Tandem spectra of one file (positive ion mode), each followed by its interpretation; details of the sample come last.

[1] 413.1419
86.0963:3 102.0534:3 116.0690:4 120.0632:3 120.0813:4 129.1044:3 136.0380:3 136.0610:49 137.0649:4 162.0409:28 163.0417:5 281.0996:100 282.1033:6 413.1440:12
[M+H]+ of C15H20N6O8; probably N6-Threonylcarbamoyladenosine, CC(O)C(NC(=O)Nc1ncnc2c1ncn2C1OC(CO)C(O)C1O)C(=O)O or a near isomer. Likely class: Purine nucleosides. RT = 108 s.
Structure candidates for C15H20N6O8 [M+H]+, most likely first: N6-Threonylcarbamoyladenosine, CC(O)C(NC(=O)Nc1ncnc2c1ncn2C1OC(CO)C(O)C1O)C(=O)O (0.36); other (0.64)
Annotated peaks: 136.0610: C5H6N5+; 162.0409: C6H4N5O+; 413.1440: precursor

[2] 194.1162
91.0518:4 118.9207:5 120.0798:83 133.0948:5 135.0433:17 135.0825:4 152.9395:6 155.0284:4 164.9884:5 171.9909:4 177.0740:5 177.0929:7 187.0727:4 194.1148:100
Losses from the precursor: C3H9N to 135.0433. By mass alone: 120.0798 C8H10N+. Tentative formulas, best first: C11H16NO2+, score 0.40. RT = 122 s

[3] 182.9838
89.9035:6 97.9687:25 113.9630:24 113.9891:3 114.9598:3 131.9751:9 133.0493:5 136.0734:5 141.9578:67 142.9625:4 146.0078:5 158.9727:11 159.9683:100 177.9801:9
Likely inorganic or metal-containing ion. RT = 90 s

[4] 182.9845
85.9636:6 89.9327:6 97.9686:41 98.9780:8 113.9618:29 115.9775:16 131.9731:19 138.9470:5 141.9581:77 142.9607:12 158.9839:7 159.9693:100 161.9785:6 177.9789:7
Likely inorganic or metal-containing ion. RT = 92 s

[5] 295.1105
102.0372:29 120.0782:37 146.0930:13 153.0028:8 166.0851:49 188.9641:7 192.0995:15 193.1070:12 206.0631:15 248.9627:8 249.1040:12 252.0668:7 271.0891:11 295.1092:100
C14H19N2O3S+; most likely C14H18N2O3S as [M+H]+. No structure assigned. Likely class: Carboxylic acids and derivatives. RT = 136 s.
Annotated peaks: 102.0372: C4H8NS+; 166.0851: C9H12NO2+; 206.0631: C11H12NOS+ (loss of C3H7NO2); 249.1040: C13H17N2OS+ (loss of CH2O2); 252.0668: C12H14NO3S+ (loss of C2H5N); 295.1092: precursor

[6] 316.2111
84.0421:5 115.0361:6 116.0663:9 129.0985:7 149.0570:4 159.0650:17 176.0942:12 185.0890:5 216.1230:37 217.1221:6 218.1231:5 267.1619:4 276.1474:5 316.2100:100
C16H30NO5+; most likely C16H29NO5 as [M+H]+. No structure assigned. RT = 110 s

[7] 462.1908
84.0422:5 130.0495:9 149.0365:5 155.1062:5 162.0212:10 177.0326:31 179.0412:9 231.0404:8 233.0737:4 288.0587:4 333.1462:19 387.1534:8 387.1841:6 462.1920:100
Losses from the precursor: C5H7NO3 to 333.1462. By mass alone: 155.1062 C9H15O2+, 130.0495 C5H8NO3+. RT = 136 s

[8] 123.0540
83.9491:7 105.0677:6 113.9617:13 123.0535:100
Likely inorganic or metal-containing ion. This scan alone may not settle the call. RT = 121 s

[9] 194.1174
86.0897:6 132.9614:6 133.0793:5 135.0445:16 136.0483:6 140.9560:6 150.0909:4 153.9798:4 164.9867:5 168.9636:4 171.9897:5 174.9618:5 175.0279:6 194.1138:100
Losses from the precursor: C3H9N to 135.0445. By mass alone: 150.0909 C9H12NO+. RT = 92 s

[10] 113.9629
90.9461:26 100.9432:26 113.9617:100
Likely inorganic or metal-containing ion. This scan alone may not settle the call. RT = 120 s

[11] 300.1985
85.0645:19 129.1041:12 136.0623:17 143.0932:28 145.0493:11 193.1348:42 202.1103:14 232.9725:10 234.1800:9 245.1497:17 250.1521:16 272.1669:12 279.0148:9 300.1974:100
Losses from the precursor: C2H4 to 272.1669. RT = 115 s

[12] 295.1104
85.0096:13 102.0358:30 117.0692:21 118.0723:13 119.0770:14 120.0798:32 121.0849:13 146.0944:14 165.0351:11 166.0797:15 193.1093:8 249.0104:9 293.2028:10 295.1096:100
C14H19N2O3S+; most likely C14H18N2O3S as [M+H]+. No structure assigned. This scan alone may not settle the call. RT = 134 s.
Annotated peaks: 85.0096: C4H5S+; 102.0358: C4H8NS+; 117.0692: C9H9+; 120.0798: C8H10N+; 165.0351: C9H9OS+; 166.0797: C10H14S+•; 193.1093: C11H15NO2+•; 295.1096: precursor

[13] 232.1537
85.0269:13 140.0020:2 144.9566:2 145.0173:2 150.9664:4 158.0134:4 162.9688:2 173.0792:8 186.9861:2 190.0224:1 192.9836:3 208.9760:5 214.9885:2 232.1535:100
Ion formula C11H22NO4+; adduct and structure open. RT = 90 s

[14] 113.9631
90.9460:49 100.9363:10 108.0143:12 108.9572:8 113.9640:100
Likely inorganic or metal-containing ion. RT = 106 s

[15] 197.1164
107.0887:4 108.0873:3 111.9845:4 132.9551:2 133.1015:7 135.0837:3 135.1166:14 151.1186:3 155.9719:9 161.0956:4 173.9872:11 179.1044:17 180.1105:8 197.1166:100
Ion formula C11H17O3+; adduct and structure open. This scan alone may not settle the call. RT = 136 s

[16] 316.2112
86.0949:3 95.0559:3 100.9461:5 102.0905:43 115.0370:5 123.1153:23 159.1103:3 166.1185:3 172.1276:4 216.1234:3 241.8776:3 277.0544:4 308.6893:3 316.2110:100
C16H30NO5+; most likely C16H29NO5 as [M+H]+. No structure assigned. This scan alone may not settle the call. RT = 114 s.
Structure candidates for C16H29NO5 [M+H]+, most likely first: COC(=O)CCC(=O)OCCN1C(C)(C)CC(O)CC1(C)C (0.31); C=C(CC(=O)OC)OOCCN1C(C)(C)CC(O)CC1(C)C (0.19); other (0.50)
Annotated peaks: 102.0905: C5H12NO+; 123.1153: C9H15+

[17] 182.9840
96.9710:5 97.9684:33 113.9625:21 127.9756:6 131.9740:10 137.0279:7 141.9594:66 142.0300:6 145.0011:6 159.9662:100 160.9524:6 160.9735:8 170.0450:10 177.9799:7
Likely inorganic or metal-containing ion. RT = 92 s

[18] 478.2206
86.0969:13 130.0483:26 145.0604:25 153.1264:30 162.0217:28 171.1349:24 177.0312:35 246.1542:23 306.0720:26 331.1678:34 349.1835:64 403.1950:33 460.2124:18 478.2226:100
By mass alone: 86.0969 C5H12N+. RT = 136 s

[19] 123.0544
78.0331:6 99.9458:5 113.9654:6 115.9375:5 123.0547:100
Ion formula probably C6H7N2O+. RT = 126 s

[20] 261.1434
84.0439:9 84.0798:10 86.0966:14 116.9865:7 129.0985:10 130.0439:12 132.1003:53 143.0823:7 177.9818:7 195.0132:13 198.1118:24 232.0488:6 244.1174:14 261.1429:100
[M+H]+ of C11H20N2O5; a weak lead is gamma-Glutamylleucine, CC(C)CC(NC(=O)CCC(N)C(=O)O)C(=O)O or something close to it. Likely class: Carboxylic acids and derivatives. RT = 108 s.
Structure candidates for C11H20N2O5 [M+H]+, most likely first: gamma-Glutamylleucine, CC(C)CC(NC(=O)CCC(N)C(=O)O)C(=O)O (0.44); gamma-Glu-Ile, CCC(C)C(NC(=O)CCC(N)C(=O)O)C(=O)O (0.26); Glu-Leu, CC(C)CC(NC(=O)C(N)CCC(=O)O)C(=O)O (0.04); 2-[[(4S)-4-amino-4-carboxybutanoyl]amino]hexanoic acid, CCCCC(NC(=O)CCC(N)C(=O)O)C(=O)O (0.03); other (0.23)
Annotated peaks: 84.0439: C4H6NO+; 84.0798: C5H10N+; 86.0966: C5H12N+; 132.1003: C6H14NO2+; 198.1118: C10H16NO3+ (loss of CH5NO2); 244.1174: C11H18NO5+ (loss of NH3); 261.1429: precursor

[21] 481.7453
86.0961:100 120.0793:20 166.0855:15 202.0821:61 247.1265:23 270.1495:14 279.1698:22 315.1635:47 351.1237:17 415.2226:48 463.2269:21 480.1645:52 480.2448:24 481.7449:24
By mass alone: 86.0961 C5H12N+. RT = 124 s

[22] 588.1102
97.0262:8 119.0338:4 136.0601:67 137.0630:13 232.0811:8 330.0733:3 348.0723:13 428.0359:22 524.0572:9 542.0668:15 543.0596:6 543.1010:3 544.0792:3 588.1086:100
[M+H]+ of C17H27N5O14P2; probably CCOC1OC(COP(=O)(O)OP(=O)(O)OCC2OC(n3cnc4c(N)ncnc43)C(O)C2O)C(O)C1O or a near isomer. Likely class: Purine nucleotides. RT = 89 s.
Structure candidates for C17H27N5O14P2 [M+H]+, most likely first: CCOC1OC(COP(=O)(O)OP(=O)(O)OCC2OC(n3cnc4c(N)ncnc43)C(O)C2O)C(O)C1O (0.72); other (0.28)
Annotated peaks: 97.0262: C3H3N3O+•; 136.0601: C4H10NO4+; 524.0572: C15H20N5O12P2+ (loss of C2H8O2); 542.0668: C15H22N5O13P2+ (loss of C2H6O); 588.1086: precursor

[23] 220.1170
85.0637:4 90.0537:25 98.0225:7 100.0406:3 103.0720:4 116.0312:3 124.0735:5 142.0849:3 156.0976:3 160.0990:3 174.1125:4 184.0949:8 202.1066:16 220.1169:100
[M+H]+ of C9H17NO5, probably pantothenic acid, CC(C)(CO)C(O)C(=O)NCCC(=O)O. This scan alone may not settle the call. RT = 94 s.
Structure candidates for C9H17NO5 [M+H]+, most likely first: pantothenic acid, CC(C)(CO)C(O)C(=O)NCCC(=O)O (0.81); other (0.19)
Annotated peaks: 85.0637: C5H9O+; 90.0537: C3H8NO2+; 98.0225: C4H4NO2+; 142.0849: C7H12NO2+ (loss of C2H6O3); 174.1125: C8H16NO3+ (loss of CH2O2); 184.0949: C9H14NO3+ (loss of 2 H2O); 202.1066: C9H16NO4+ (loss of H2O); 220.1169: precursor

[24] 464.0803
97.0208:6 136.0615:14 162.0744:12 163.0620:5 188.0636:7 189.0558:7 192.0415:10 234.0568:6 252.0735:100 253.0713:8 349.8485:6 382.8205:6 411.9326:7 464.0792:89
[M+H]+ of C14H18N5O11P, probably N(6)-(1,2-dicarboxyethyl)-AMP, O=C(O)CC(Nc1ncnc2c1ncn2C1OC(COP(=O)(O)O)C(O)C1O)C(=O)O. Likely class: Purine nucleotides. RT = 87 s.
Structure candidates for C14H18N5O11P [M+H]+, most likely first: N(6)-(1,2-dicarboxyethyl)-AMP, O=C(O)CC(Nc1ncnc2c1ncn2C1OC(COP(=O)(O)O)C(O)C1O)C(=O)O (0.82); other (0.18)
Annotated peaks: 136.0615: C5H6N5+ protonated adenine; 162.0744: C6H12NO4+; 252.0735: C7H15N3O5P+; 464.0792: precursor

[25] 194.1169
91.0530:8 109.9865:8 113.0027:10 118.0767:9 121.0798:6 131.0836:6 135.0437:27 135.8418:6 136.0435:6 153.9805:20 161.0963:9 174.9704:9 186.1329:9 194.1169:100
C11H16NO2+; most likely C11H15NO2 as [M+H]+. No structure assigned. RT = 95 s

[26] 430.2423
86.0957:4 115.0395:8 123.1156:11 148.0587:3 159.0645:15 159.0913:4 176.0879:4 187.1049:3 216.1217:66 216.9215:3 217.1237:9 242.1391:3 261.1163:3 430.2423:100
Ion formula probably C21H36NO8+. This scan alone may not settle the call. RT = 132 s.
Annotated peaks: 86.0957: C5H12N+; 123.1156: C9H15+; 148.0587: C5H10NO4+; 159.0645: C7H11O4+; 216.1217: C10H18NO4+; 430.2423: precursor

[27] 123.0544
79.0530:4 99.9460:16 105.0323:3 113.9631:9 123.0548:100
Ion formula probably C6H7N2O+. This scan alone may not settle the call. RT = 132 s

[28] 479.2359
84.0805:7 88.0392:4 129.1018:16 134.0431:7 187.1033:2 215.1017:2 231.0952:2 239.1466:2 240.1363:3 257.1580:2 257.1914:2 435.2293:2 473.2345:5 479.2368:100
By mass alone: 88.0392 C3H6NO2+, 84.0805 C5H10N+. RT = 91 s

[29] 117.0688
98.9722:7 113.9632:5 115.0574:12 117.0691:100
Ion formula C9H9+; adduct and structure open. This scan alone may not settle the call. RT = 136 s

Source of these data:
Species: Mus musculus
Acquired on: maXis
Health: autism spectrum disorder model
Title: CalTech murine model autism study 1st set
MassIVE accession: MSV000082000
